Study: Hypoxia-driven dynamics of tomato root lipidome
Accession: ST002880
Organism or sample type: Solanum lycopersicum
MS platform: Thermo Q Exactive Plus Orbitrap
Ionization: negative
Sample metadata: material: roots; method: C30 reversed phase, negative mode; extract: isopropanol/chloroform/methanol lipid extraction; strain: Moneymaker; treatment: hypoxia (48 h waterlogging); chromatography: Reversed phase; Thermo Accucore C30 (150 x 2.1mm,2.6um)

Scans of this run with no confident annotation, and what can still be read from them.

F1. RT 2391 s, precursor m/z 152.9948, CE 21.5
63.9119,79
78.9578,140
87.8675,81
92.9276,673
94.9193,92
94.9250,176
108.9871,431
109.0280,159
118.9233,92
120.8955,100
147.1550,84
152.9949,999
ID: Reads as inorganic or metal-containing ion. The spectrum may be mixed.

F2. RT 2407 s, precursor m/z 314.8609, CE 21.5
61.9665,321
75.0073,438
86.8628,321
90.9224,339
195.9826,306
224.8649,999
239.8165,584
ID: Reads as inorganic or metal-containing ion.

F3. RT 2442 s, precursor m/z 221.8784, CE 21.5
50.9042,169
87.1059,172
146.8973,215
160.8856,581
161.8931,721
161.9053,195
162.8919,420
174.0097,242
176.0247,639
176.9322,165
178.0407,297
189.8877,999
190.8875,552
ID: Reads as inorganic or metal-containing ion.
